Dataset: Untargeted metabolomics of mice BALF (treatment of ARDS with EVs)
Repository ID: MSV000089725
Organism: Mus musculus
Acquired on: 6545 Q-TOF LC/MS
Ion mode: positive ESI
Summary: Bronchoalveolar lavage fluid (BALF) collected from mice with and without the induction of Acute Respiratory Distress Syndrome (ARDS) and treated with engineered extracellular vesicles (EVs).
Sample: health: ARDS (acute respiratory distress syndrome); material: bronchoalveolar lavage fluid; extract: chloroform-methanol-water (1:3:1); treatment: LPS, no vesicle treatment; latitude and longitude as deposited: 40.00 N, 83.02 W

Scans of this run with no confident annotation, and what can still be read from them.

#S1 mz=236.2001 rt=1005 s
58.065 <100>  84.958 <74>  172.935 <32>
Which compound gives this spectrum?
Ion formula C13H27NNaO+; adduct and structure open. Another ion of the same compound would help confirm this.

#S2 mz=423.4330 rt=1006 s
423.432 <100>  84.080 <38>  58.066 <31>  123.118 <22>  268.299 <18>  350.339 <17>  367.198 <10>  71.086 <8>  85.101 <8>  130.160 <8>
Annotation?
C27H55N2O+; most likely C27H54N2O as [M+H]+. No structure assigned.
Annotated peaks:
  58.066: C3H8N+
  71.086: C5H11+
  84.080: C5H10N+
  85.101: C6H13+
  123.118: C9H15+
  130.160: C8H20N+
  268.299: C18H38N+ (loss of C9H17NO)
  423.432: C27H55N2O+ precursor
Chance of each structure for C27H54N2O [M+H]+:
  N-(2,2,6,6-tetramethylpiperidin-4-yl)octadecanamide, CCCCCCCCCCCCCCCCCC(=O)NC1CC(C)(C)NC(C)(C)C1 (39%)
  none of these (61%)

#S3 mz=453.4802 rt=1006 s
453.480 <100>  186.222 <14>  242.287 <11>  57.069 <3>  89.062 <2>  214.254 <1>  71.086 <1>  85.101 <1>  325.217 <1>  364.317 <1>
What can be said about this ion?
[M+H]+ of C29H60N2O; a weak lead is 1-dodecyl-3-hexadecylurea, CCCCCCCCCCCCCCCCNC(=O)NCCCCCCCCCCCC or something close to it. Class: Organic carbonic acids and derivatives. A better scan would help confirm this.
Annotated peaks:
  57.069: C4H9+
  71.086: C5H11+
  85.101: C6H13+
  186.222: C12H28N+
  214.254: C14H32N+
  453.480: C29H61N2O+ precursor
Chance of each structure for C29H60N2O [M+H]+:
  1-dodecyl-3-hexadecylurea, CCCCCCCCCCCCCCCCNC(=O)NCCCCCCCCCCCC (69%)
  none of these (31%)

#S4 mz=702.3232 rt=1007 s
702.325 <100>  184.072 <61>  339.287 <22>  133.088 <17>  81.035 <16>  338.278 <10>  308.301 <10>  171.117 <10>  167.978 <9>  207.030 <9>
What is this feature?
Not annotated.

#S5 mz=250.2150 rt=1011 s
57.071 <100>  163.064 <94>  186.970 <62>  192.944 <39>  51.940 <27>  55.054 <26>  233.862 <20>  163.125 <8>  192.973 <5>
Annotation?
Not annotated.

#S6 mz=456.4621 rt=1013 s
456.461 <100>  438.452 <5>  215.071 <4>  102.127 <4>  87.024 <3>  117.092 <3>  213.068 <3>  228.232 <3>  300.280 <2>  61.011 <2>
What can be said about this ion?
Neutral losses: H2O to 438.452.

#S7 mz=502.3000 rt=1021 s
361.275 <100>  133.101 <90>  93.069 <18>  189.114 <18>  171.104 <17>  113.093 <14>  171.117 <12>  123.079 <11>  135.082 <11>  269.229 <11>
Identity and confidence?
Unassigned.

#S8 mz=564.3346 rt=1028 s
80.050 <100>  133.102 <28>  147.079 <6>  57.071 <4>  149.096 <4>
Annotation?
Unknown.

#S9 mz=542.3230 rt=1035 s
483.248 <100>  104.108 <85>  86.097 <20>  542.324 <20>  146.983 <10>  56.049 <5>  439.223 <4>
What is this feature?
C26H50NNaO7P+; most likely C26H50NO7P as [M+Na]+. No structure assigned. Class: Glycerophospholipids.
Annotated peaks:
  56.049: C3H6N+
  86.097: C5H12N+
  104.108: C5H14NO+
  146.983: C2H5NaO4P+
  439.223: C21H37NaO6P+ (loss of C5H13NO)
  483.248: C23H41NaO7P+ (loss of C3H9N)
  542.324: C26H50NNaO7P+ precursor

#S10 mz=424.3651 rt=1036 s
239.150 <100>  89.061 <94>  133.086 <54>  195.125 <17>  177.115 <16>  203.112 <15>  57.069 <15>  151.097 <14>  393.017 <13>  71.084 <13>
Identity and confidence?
Likely Laureth-5, CCCCCCCCCCCCOCCOCCOCCOCCOCCO or a close isomer (C22H46O6, [M+NH4]+).
Annotated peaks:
  57.069: C4H9+
  151.097: C6H15O4+
  239.150: C10H23O6+ (loss of C12H27N)
Chance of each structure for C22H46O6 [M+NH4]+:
  Laureth-5, CCCCCCCCCCCCOCCOCCOCCOCCOCCO (47%)
  CCCCCCCCCCC(C)OCCOCCOCCOCCOCCO (17%)
  CCCCCCCCCC(CC)OCCOCCOCCOCCOCCO (9%)
  CCCCCCCC(CCCC)OCCOCCOCCOCCOCCO (4%)
  none of these (23%)

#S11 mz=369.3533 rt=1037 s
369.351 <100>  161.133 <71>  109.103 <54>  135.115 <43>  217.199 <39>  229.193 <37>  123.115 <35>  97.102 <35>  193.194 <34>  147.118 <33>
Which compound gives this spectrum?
Ion formula C27H45+; adduct and structure open.

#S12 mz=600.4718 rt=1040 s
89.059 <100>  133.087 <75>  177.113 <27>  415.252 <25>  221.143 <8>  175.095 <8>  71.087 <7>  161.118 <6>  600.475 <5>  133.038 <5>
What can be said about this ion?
Likely Polidocanol, CCCCCCCCCCCCOCCOCCOCCOCCOCCOCCOCCOCCOCCO or a close isomer (C30H62O10, [M+NH4]+). Class: Organooxygen compounds.
Annotated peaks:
  89.059: C4H9O2+
  133.087: C6H13O3+
  161.118: C8H17O3+
  177.113: C8H17O4+
  415.252: C18H39O10+ (loss of C12H27N)
  600.475: C30H66NO10+ precursor
Chance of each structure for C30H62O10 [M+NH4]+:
  Polidocanol, CCCCCCCCCCCCOCCOCCOCCOCCOCCOCCOCCOCCOCCO (84%)
  none of these (16%)

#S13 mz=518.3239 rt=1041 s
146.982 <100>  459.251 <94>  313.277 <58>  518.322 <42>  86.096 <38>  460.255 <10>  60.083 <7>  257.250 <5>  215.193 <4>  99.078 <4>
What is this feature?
A weak lead: LPC 16:0, C24H50NO7P, [M+Na]+.
Annotated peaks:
  86.096: C5H12N+
  146.982: C2H5NaO4P+
  459.251: C21H41NaO7P+ (loss of C3H9N)
  518.322: C24H50NNaO7P+ precursor

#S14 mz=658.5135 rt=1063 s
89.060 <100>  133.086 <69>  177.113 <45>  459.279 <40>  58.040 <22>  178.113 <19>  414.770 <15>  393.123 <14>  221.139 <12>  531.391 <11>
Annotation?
C33H72NO11+; most likely C33H68O11 as [M+NH4]+. No structure assigned.
Annotated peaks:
  89.060: C4H9O2+
  133.086: C6H13O3+
  177.113: C8H17O4+
  221.139: C10H21O5+
  459.279: C20H43O11+ (loss of C13H29N)
Chance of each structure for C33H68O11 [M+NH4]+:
  C13-Alcohol-10-ethoxylate, CCCCCCCCCCCCCOCCOCCOCCOCCOCCOCCOCCOCCOCCOCCO (32%)
  none of these (68%)

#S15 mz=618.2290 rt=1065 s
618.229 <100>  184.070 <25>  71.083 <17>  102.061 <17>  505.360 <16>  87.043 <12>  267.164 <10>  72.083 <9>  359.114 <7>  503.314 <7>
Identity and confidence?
Unassigned.

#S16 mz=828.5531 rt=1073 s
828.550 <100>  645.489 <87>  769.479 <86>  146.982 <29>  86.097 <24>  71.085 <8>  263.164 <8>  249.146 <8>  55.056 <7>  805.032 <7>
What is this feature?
C46H80NNaO8P+; most likely C46H80NO8P as [M+Na]+. No structure assigned. Class: Glycerophospholipids.
Annotated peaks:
  71.085: C5H11+
  86.097: C5H12N+
  146.982: C2H5NaO4P+
  249.146: C13H22NaO3+
  769.479: C43H71NaO8P+ (loss of C3H9N)
  828.550: C46H80NNaO8P+ precursor

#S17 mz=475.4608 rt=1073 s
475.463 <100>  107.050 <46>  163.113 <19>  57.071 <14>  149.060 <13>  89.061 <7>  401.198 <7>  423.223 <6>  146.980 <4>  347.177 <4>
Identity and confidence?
Candidate ion formulas, none certain: C31H59N2O+ 0.10.

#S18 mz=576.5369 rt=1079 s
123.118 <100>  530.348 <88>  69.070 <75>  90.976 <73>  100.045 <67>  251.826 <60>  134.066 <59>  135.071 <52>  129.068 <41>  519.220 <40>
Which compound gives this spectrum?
No annotation.

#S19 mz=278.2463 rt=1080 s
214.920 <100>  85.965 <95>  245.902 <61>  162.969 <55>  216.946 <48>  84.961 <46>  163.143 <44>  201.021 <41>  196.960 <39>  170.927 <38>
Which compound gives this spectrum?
Ion formula C16H33NNaO+; adduct and structure open. Another ion of the same compound would help confirm this. Some main peaks are unassigned, so the spectrum may be mixed.

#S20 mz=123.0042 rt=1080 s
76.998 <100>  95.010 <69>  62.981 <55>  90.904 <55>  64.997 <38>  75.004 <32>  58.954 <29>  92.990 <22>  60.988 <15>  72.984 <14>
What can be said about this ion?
Likely inorganic or metal-containing ion. A better scan would help confirm this.

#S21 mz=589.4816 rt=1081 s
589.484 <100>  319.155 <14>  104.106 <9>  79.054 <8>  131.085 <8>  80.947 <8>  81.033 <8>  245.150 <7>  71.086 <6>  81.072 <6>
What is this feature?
Not annotated.

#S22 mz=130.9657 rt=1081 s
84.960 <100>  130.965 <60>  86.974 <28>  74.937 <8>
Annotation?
Likely inorganic or metal-containing ion. A better scan would help confirm this.

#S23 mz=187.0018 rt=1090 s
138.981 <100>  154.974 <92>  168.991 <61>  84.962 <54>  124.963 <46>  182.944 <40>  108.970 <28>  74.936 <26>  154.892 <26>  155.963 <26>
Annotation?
Ion formula probably C3H8O7P+. A better scan would help confirm this. Some main peaks are unassigned, so the spectrum may be mixed.

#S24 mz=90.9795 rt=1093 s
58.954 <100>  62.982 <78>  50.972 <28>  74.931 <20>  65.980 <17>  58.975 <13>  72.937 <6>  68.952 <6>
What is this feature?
Likely inorganic or metal-containing ion.

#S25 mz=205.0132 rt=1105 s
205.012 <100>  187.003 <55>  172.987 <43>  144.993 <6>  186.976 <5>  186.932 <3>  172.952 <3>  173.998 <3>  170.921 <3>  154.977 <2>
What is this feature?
Likely inorganic or metal-containing ion. A better scan would help confirm this.

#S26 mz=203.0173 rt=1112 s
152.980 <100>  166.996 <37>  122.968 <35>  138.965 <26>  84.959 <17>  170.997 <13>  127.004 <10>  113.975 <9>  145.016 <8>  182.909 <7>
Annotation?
Likely inorganic or metal-containing ion.

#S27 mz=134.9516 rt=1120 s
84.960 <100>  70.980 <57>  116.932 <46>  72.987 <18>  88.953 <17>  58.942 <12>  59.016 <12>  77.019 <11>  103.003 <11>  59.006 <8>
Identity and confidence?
Likely inorganic or metal-containing ion.

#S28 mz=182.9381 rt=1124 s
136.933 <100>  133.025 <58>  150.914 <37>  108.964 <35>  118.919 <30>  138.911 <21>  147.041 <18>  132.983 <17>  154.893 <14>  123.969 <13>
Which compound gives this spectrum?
Neutral losses: CH2O2 to 136.933.

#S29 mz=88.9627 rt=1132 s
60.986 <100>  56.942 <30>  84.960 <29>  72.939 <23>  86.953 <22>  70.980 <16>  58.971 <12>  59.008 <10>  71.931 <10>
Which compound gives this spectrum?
Likely inorganic or metal-containing ion.

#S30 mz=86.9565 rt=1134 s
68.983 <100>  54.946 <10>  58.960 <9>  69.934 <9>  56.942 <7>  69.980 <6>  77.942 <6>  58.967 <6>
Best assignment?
Likely inorganic or metal-containing ion. A better scan would help confirm this.

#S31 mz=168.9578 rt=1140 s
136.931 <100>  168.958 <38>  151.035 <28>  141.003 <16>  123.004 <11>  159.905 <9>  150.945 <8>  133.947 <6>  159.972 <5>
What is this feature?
Likely inorganic or metal-containing ion. A better scan would help confirm this.

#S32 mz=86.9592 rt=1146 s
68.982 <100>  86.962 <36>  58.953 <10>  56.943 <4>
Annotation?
Likely inorganic or metal-containing ion.

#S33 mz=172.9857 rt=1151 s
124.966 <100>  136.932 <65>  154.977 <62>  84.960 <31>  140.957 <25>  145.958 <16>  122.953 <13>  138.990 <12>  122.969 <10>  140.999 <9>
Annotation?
Likely inorganic or metal-containing ion. A better scan would help confirm this.

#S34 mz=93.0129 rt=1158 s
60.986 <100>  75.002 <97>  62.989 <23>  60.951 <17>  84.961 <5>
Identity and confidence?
CH5N2OS+; most likely CH4N2OS as [M+H]+. No structure assigned.
Chance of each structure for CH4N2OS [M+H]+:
  hydroxythiourea, NC(=S)NO (11%)
  diazenyl-methyl-oxidosulfanium, C[S+]([O-])N=N (7%)
  hydroxy (1E)-N-aminomethanimidothioate, NN=CSO (4%)
  hydroxy carbamimidothioate, N=C(N)SO (3%)
  methoxysulfanyldiazene, COSN=N (3%)
  none of these (72%)
